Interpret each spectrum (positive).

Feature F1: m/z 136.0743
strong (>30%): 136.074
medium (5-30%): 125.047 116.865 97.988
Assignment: Tentative composition C6H11NNaO+. This ion alone may not settle the call. Retention 86 s.

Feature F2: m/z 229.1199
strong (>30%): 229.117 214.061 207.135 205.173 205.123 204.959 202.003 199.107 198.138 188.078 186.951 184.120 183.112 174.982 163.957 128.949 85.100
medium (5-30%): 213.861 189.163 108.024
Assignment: Tentative composition C10H17N2O4+. This scan alone may not settle the call. Some main peaks are unassigned, so the spectrum may be mixed. Retention 99 s.

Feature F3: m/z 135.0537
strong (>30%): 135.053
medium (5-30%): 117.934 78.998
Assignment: The ion is C5H8N2NaO+. This ion alone may not settle the call. Retention 158 s.

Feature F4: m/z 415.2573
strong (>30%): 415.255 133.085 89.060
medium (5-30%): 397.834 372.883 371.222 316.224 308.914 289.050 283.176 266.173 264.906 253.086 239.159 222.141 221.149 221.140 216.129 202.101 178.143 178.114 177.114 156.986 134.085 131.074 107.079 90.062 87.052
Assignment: [M+H]+ of C18H38O10, probably Nonaethylene glycol, OCCOCCOCCOCCOCCOCCOCCOCCOCCO. Retention 161 s.

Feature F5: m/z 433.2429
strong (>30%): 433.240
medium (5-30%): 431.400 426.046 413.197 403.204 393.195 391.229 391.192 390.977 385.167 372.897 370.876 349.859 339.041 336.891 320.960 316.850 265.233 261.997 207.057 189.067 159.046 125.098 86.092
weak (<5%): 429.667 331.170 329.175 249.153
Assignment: Precursor loses C2H2O to 391.229, C3H6 to 391.192. Retention 199 s.

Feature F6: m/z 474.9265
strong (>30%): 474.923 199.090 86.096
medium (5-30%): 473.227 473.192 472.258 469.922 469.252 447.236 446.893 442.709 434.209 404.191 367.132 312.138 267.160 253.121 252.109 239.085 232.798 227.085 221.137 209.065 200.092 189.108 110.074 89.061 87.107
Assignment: Precursor loses C2H4 to 446.893. Fragments with one fitting formula: 89.061 C4H9O2+, 86.096 C5H12N+. Retention 212 s.

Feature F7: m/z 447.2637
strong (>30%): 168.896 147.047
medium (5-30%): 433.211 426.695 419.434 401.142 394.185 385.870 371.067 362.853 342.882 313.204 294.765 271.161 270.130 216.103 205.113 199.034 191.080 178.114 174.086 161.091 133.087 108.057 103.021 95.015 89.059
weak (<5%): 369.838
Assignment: Fragments with one fitting formula: 174.086 C6H12N3O3+, 161.091 C6H13N2O3+, 89.059 C4H9O2+. Retention 216 s.

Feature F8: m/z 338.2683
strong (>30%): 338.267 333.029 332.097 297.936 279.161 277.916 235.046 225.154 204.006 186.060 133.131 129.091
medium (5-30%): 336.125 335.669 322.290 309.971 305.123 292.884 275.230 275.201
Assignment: The ion is C18H37NNaO3+. This ion alone may not settle the call. Some main peaks are unassigned, so the spectrum may be mixed. Retention 292 s.

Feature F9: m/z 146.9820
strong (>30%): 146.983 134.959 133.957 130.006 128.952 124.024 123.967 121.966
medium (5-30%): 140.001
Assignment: Likely inorganic or metal-containing ion. This scan alone may not settle the call. Retention 344 s.

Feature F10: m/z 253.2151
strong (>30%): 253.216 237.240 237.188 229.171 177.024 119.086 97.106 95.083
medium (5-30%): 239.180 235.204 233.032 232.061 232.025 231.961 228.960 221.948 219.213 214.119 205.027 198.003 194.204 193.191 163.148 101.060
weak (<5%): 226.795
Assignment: Precursor loses C2H4O2 to 193.191. Fragments with one fitting formula: 163.148 C12H19+. Retention 356 s.

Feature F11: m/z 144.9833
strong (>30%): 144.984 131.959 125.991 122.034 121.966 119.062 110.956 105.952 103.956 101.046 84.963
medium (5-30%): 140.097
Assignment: Reads as iron adduct ion (FeC3H7NO2+). This scan alone may not settle the call. Retention 386 s.

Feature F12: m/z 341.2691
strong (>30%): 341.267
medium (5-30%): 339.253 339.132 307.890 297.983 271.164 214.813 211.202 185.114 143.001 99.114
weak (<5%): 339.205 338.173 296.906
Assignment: The ion is C18H38NaO4+. This ion alone may not settle the call. Retention 404 s.

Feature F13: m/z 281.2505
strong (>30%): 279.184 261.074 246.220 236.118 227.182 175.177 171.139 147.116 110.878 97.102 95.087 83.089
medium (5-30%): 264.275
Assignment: Tentative composition C18H33O2+. Some main peaks are unassigned, so the spectrum may be mixed. Retention 454 s.

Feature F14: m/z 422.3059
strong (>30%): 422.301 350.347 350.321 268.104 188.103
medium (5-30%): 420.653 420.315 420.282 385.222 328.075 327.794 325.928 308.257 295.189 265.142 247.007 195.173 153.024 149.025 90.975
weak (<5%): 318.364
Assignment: The ion is C23H45KNO3+. This ion alone may not settle the call. Retention 473 s.

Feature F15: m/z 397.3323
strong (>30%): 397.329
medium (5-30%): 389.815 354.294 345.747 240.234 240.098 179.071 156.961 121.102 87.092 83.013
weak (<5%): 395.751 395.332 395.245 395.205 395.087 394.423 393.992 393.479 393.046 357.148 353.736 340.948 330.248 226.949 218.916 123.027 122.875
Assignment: Fragments with one fitting formula: 121.102 C9H13+, 87.092 C4H11N2+, 83.013 C4H3O2+. Retention 492 s.

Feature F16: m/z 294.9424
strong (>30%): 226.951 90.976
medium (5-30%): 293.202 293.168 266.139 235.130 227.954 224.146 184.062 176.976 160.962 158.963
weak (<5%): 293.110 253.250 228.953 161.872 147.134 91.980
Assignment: Likely inorganic or metal-containing ion. Retention 552 s.

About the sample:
Organism: Homo sapiens
Acquired on: maXis
Study design: Skin molecules were sampled by swabbing the hands of volunteers and their mobile phones to test whether traces of a person can be detected on objects. Runs cover several hand samples per volunteer plus one phone sample.
This injection: clinical group: healthy; extract: ethanol-water (1:1); material: hand skin swab; method: C18 reverse phase, ESI positive, maXis
Study: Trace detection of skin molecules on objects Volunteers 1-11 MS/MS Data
